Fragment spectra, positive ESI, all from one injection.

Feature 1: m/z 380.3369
85.1012 18 C6H13+
89.0597 100
107.0702 5 C4H11O3+
133.0858 33
151.0964 5 C6H15O4+
177.1120 7
195.1226 22 C8H19O5+ loss of C12H27N
363.3103 32 C20H43O5+ loss of NH3
Which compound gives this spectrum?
Likely 3,6,9,12-Tetraoxatetracosan-1-ol, CCCCCCCCCCCCOCCOCCOCCOCCO or a close isomer (C20H42O5, [M+NH4]+). Observed at 5.9 min.
Chance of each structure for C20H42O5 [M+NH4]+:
  3,6,9,12-Tetraoxatetracosan-1-ol, CCCCCCCCCCCCOCCOCCOCCOCCO 83%
  2-[2-[2-[2-(3-methylundecoxy)ethoxy]ethoxy]ethoxy]ethanol, CCCCCCCCC(C)CCOCCOCCOCCOCCO 6%
  other 11%

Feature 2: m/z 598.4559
81.0700 27 C6H9+
83.0856 7 C6H11+
87.0442 7 C4H7O2+
89.0598 21 C4H9O2+
95.0855 9 C7H11+
97.0647 12 C6H9O+
97.1015 9 C7H13+
99.0441 8 C5H7O2+
99.0804 44 C6H11O+
101.0961 7 C6H13O+
105.0700 7 C8H9+
107.0853 13 C8H11+
109.0650 6 C7H9O+
109.1011 11 C8H13+
111.1168 9 C8H15+
115.0753 46 C6H11O2+
117.0908 17 C6H13O2+
123.0802 8 C8H11O+
125.0959 16 C8H13O+
133.0859 15 C6H13O3+
133.1013 11 C10H13+
149.0962 9 C10H13O+
151.1115 7 C10H15O+
157.1223 100 C9H17O2+
163.1118 7 C11H15O+
215.1641 10 C12H23O3+
545.3811 9
581.4277 6 C30H61O10+ loss of NH3
Which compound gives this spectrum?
Likely formula C30H60O10 ([M+NH4]+, ion C30H64NO10+). Observed at 5.9 min.
Chance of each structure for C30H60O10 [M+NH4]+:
  C=CCOCC(C)OCC(C)OCC(C)OCC(C)OCC(C)OCC(C)OCC(C)OCC(C)OCC(C)O (in silico) 9%
  1,5,9,13,17,21,25,29,33,37-decaoxacyclotetracontane, C1COCCCOCCCOCCCOCCCOCCCOCCCOCCCOCCCOCCCOC1 5%
  C=CCOC(C)COC(C)COC(C)COC(C)COC(C)COC(C)COC(C)COC(C)COC(C)CO (in silico) 3%
  other 83%

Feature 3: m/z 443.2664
79.0544 5 C6H7+
81.0699 10 C6H9+
85.1013 16 C6H13+
89.0598 100 C4H9O2+
93.0697 8 C7H9+
95.0855 10 C7H11+
97.1009 10 C7H13+
105.0335 5 C7H5O+
107.0701 5 C4H11O3+
107.0855 10 C8H11+
109.0647 5 C7H9O+
109.1012 9 C8H13+
119.0855 7 C9H11+
121.0647 10 C8H9O+
121.1012 7 C9H13+
123.0802 5 C8H11O+
125.0961 11 C8H13O+
133.0859 28 C6H13O3+
133.1013 6 C10H13+
135.1165 6 C10H15+
142.9388 6
145.1008 7 C11H13+
147.1167 5 C11H15+
149.1321 5 C11H17+
151.0969 5 C6H15O4+
177.1127 8 C8H17O4+
195.1226 23 C8H19O5+
363.3115 27 C20H43O5+ loss of SO3
Identity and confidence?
Best ion formula, uncertain: C20H43O8S+. Observed at 5.9 min.
Chance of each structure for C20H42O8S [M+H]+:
  CCCCCCCCCCCCOCCOCCOCCOCCOS(=O)(=O)O 38%
  other 62%

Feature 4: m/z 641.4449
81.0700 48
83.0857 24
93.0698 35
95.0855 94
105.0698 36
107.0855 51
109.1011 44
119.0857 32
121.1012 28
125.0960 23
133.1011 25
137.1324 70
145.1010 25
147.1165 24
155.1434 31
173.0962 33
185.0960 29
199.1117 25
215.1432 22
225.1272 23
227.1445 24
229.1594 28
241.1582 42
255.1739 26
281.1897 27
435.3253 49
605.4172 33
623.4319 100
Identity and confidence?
Small ions: 155.1434 C10H19O+, 147.1165 C11H15+, 145.1010 C11H13+, 137.1324 C10H17+, 133.1011 C10H13+, 125.0960 C8H13O+, 121.1012 C9H13+, 119.0857 C9H11+, 109.1011 C8H13+, 107.0855 C8H11+, 105.0698 C8H9+, 95.0855 C7H11+, 93.0698 C7H9+, 83.0857 C6H11+, 81.0700 C6H9+. Ranked ion formulas (unconfirmed): C38H62N2O4P+ (96% of fragment height). Observed at 5.9 min.

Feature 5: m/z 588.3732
81.0700 9 C6H9+
83.0856 15 C6H11+
85.0649 5 C5H9O+
89.0597 13 C4H9O2+
91.0541 6 C7H7+
93.0698 11 C7H9+
95.0855 9 C7H11+
97.1012 37 C7H13+
107.0854 14 C8H11+
109.1012 94 C8H13+
111.0801 6 C7H11O+
119.0855 10 C9H11+
125.0960 61 C8H13O+
133.0857 7 C6H13O3+
135.0805 8 C9H11O+
137.0960 7 C9H13O+
143.1065 5 C8H15O2+
153.0909 7 C9H13O2+
155.1066 13 C9H15O2+
171.1014 12 C9H15O3+
173.1173 29 C9H17O3+
189.1120 58 C9H17O4+
227.1277 98 C12H19O4+
229.1435 8 C12H21O4+
381.2271 39 C21H33O6+
383.2428 52 C21H35O6+
399.2378 100 C21H35O7+ loss of C9H19NO3
553.3367 46 C30H49O9+ loss of H2O + NH3
What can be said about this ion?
Best ion formula, uncertain: C30H54NO10+. Observed at 5.9 min.

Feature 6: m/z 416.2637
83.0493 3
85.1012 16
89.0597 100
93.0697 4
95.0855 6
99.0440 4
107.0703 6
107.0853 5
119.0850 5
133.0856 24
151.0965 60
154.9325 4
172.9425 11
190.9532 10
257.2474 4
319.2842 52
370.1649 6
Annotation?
Small ions: 151.0965 C6H15O4+, 107.0703 C4H11O3+, 95.0855 C7H11+, 89.0597 C4H9O2+, 85.1012 C6H13+. Often a marker: 89.0597 (polyethylene glycol unit); isomers are possible. Observed at 5.9 min.

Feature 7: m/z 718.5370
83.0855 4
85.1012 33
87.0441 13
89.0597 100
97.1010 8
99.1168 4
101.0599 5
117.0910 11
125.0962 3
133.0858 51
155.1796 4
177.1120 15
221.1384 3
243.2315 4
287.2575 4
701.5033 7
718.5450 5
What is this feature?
Ranked ion formulas (unconfirmed): C39H77NO8P+ (96% of fragment height). The first would be C39H76NO8P as [M+H]+. Assuming C39H77NO8P+: peaks explained: 117.0910 C6H13O2+, 101.0599 C5H9O2+, 99.1168 C7H15+, 97.1010 C7H13+, 87.0441 C4H7O2+, 85.1012 C6H13+, 83.0855 C6H11+. Observed at 5.9 min.

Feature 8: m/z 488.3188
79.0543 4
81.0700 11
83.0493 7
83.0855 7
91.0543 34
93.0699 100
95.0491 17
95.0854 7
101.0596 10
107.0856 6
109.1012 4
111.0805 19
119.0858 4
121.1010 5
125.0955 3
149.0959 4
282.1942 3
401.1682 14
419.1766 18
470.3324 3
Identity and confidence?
Small ions: 121.1010 C9H13+, 111.0805 C7H11O+, 107.0856 C8H11+, 101.0596 C5H9O2+, 95.0854 C7H11+, 95.0491 C6H7O+, 93.0699 C7H9+, 91.0543 C7H7+, 83.0855 C6H11+, 83.0493 C5H7O+, 81.0700 C6H9+. Often a marker: 91.0543 (benzyl or tropylium); isomers are possible. Ranked ion formulas (unconfirmed): C29H46NO3S+ (82% of fragment height). Observed at 5.9 min.

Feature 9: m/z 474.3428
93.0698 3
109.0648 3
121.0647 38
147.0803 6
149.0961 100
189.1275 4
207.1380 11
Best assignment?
Ranked ion formulas (unconfirmed): C25H48NO7+ (100% of fragment height). Assuming C25H48NO7+: peaks explained: 207.1380 C13H19O2+, 149.0961 C10H13O+, 147.0803 C10H11O+, 121.0647 C8H9O+. Observed at 6.0 min.

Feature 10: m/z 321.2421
79.0544 40 C6H7+
81.0700 59 C6H9+
83.0856 25 C6H11+
91.0543 30 C7H7+
93.0699 50 C7H9+
95.0491 33 C6H7O+
95.0855 47 C7H11+
97.1011 43 C7H13+
105.0699 48 C8H9+
107.0491 59 C7H7O+
107.0854 65 C8H11+
109.1012 42 C8H13+
119.0854 45 C9H11+
121.1012 43 C9H13+
125.0961 47 C8H13O+ loss of C12H20O2
131.0856 26 C10H11+ loss of C10H22O3
133.1009 41 C10H13+ loss of C10H20O3
135.0806 29 C9H11O+ loss of C11H22O2
135.1168 22 C10H15+ loss of C10H18O3
145.1010 28 C11H13+ loss of C9H20O3
147.1165 38 C11H15+ loss of C9H18O3
149.0961 76 C10H13O+ loss of C10H20O2
151.1117 34 C10H15O+ loss of C10H18O2
159.1166 24 C12H15+ loss of C8H18O3
163.1114 35 C11H15O+ loss of C9H18O2
175.1118 23 C12H15O+ loss of C8H18O2
275.2006 100 C18H27O2+ loss of C2H6O
321.2423 64 precursor
What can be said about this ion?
Tentatively the lipid FA 18:4;O ethyl ester (C20H32O3, [M+H]+). Observed at 6.0 min.

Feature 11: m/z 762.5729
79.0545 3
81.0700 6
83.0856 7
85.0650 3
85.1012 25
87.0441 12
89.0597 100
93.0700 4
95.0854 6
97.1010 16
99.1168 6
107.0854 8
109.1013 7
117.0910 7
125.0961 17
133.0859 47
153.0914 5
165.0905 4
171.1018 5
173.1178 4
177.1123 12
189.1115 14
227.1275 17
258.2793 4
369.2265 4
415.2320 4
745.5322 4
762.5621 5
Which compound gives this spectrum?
Small ions: 171.1018 C9H15O3+, 153.0914 C9H13O2+, 133.0859 C6H13O3+, 125.0961 C8H13O+, 117.0910 C6H13O2+, 109.1013 C8H13+, 107.0854 C8H11+, 99.1168 C7H15+, 97.1010 C7H13+, 95.0854 C7H11+, 89.0597 C4H9O2+, 87.0441 C4H7O2+, 85.1012 C6H13+, 83.0856 C6H11+, 81.0700 C6H9+. Often a marker: 133.0859 (polyethylene glycol unit), 89.0597 (polyethylene glycol unit); isomers are possible. Observed at 6.0 min.

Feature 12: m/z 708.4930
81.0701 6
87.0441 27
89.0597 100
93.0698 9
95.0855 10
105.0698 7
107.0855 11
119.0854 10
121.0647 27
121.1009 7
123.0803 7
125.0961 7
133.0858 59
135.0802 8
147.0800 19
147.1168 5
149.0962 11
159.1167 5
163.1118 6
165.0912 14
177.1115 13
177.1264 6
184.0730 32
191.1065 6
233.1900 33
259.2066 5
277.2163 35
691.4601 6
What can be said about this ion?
Small ions: 163.1118 C11H15O+, 159.1167 C12H15+, 149.0962 C10H13O+, 147.1168 C11H15+, 133.0858 C6H13O3+, 125.0961 C8H13O+, 123.0803 C8H11O+, 121.1009 C9H13+, 121.0647 C8H9O+, 119.0854 C9H11+, 107.0855 C8H11+, 105.0698 C8H9+, 95.0855 C7H11+, 93.0698 C7H9+, 89.0597 C4H9O2+, 87.0441 C4H7O2+, 81.0701 C6H9+. Often a marker: 133.0858 (polyethylene glycol unit), 89.0597 (polyethylene glycol unit); isomers are possible. Observed at 6.0 min.

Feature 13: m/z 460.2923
85.1013 17 C6H13+
89.0597 100 C4H9O2+
97.1011 3
107.0702 6 C4H11O3+
133.0858 38 C6H13O3+
151.0964 6 C6H15O4+
177.1122 9 C8H17O4+
195.1225 33 C8H19O5+
257.2471 4 C16H33O2+
363.3104 85 C20H43O5+ loss of H3NO3S
What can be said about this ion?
Likely CCCCCCCCCCCCOCCOCCOCCOCCOS(=O)(=O)O or a close isomer (C20H42O8S, [M+NH4]+). Class: Organic sulfuric acids and derivatives. Observed at 6.0 min.
Chance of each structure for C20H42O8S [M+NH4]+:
  CCCCCCCCCCCCOCCOCCOCCOCCOS(=O)(=O)O 75%
  other 25%

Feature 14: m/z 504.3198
85.1012 16 C6H13+
89.0597 100 C4H9O2+
97.1012 3
99.1167 3
133.0858 55 C6H13O3+
151.0964 4 C6H15O4+
177.1119 12 C8H17O4+
239.1488 23 C10H23O6+
257.2476 6 C16H33O2+
301.2737 3
407.3365 91 C22H47O6+ loss of H3NO3S
Which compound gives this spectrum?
Likely C12-alkyl-5-ethoxy-sulfate, CCCCCCCCCCCCOCCOCCOCCOCCOCCOS(=O)(=O)O or a close isomer (C22H46O9S, [M+NH4]+). Observed at 6.0 min.
Chance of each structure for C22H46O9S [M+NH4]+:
  C12-alkyl-5-ethoxy-sulfate, CCCCCCCCCCCCOCCOCCOCCOCCOCCOS(=O)(=O)O 74%
  other 26%

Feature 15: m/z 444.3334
81.0702 8 C6H9+
89.0597 95
93.0699 15 C7H9+
95.0491 6 C6H7O+
107.0853 7 C8H11+
115.0867 21
116.0706 95
117.0741 33
119.0853 7 C9H11+
121.0647 100 C8H9O+
133.0860 61
133.0972 11
147.0800 23 C10H11O+
151.1118 6 C10H15O+
165.0910 56 C10H13O2+
177.1125 7
209.1173 21 C12H17O3+
227.1280 6 C12H19O4+
233.1895 24 C16H25O+
277.2166 24
315.1800 90 C16H27O6+ loss of C8H19N
336.2895 6 C21H38NO2+ loss of C3H8O4
337.2933 45
355.3044 19
398.3466 9
416.3575 7
426.3415 11
427.3051 32 C24H43O6+ loss of NH3
What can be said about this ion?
Best ion formula, uncertain: C24H46NO6+. This scan alone may not settle the call. Observed at 6.0 min.

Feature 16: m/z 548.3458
85.1012 18 C6H13+
89.0597 100 C4H9O2+
97.1011 4
133.0858 42 C6H13O3+
163.0752 3
177.1120 13 C8H17O4+
257.2473 6 C16H33O2+
283.1749 11 C12H27O7+
451.3626 51 C24H51O7+ loss of H3NO3S
468.3890 6
Identity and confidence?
[M+NH4]+ of C24H50O10S; a weak lead is CCCCCCCCCCCCOCCOCCOCCOCCOCCOCCOS(=O)(=O)O or something close to it. Class: Organic sulfuric acids and derivatives. Observed at 6.0 min.
Chance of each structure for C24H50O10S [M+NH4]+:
  CCCCCCCCCCCCOCCOCCOCCOCCOCCOCCOS(=O)(=O)O 70%
  other 30%

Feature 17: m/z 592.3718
85.1012 18 C6H13+
87.0441 3
89.0597 100 C4H9O2+
97.1011 3
99.1168 3
117.0909 4 C6H13O2+
133.0858 51 C6H13O3+
177.1120 14 C8H17O4+
257.2472 7 C16H33O2+
301.2739 4
327.2012 8 C14H31O8+
495.3888 34 C26H55O8+ loss of H3NO3S
512.4155 9
Annotation?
[M+NH4]+ of C26H54O11S; a weak lead is CCCCCCCCCCCCOCCOCCOCCOCCOCCOCCOCCOS(=O)(=O)O or something close to it. Observed at 6.1 min.
Chance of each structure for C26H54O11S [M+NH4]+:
  CCCCCCCCCCCCOCCOCCOCCOCCOCCOCCOCCOS(=O)(=O)O 57%
  other 43%

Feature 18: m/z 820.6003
85.1012 11 C6H13+
87.0441 16 C4H7O2+
89.0597 100 C4H9O2+
117.0909 4 C6H13O2+
131.0701 4
133.0858 50 C6H13O3+
177.1120 13 C8H17O4+
635.3851 4 C28H59O15+ loss of C12H27N
820.6020 4 precursor
Which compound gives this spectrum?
[M+NH4]+ of C40H82O15; a weak lead is CCCCCCCCCCCCOCCOCCOCCOCCOCCOCCOCCOCCOCCOCCOCCOCCOCCOCCO or something close to it. Observed at 6.1 min.
Chance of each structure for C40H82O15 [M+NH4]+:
  CCCCCCCCCCCCOCCOCCOCCOCCOCCOCCOCCOCCOCCOCCOCCOCCOCCOCCO 56%
  other 44%

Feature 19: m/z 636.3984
85.1013 17 C6H13+
87.0441 5 C4H7O2+
89.0597 100 C4H9O2+
97.1013 4
117.0912 6 C6H13O2+
133.0858 50 C6H13O3+
177.1120 16 C8H17O4+
221.1382 4
257.2476 11 C16H33O2+
301.2737 6 C18H37O3+
371.2284 8 C16H35O9+
539.4149 45 C28H59O9+ loss of H3NO3S
556.4417 25
What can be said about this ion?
Likely CCCCCCCCCCCCOCCOCCOCCOCCOCCOCCOCCOCCOS(=O)(=O)O or a close isomer (C28H58O12S, [M+NH4]+). Observed at 6.1 min.
Chance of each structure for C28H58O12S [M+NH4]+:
  CCCCCCCCCCCCOCCOCCOCCOCCOCCOCCOCCOCCOS(=O)(=O)O 72%
  other 28%

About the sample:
Organism listed for the study: Homo sapiens
Mass spectrometer: Q Exactive
Setting: house
Material: surface swab
Extract: ethanol
Data set: Homechem LCMS data
Accession: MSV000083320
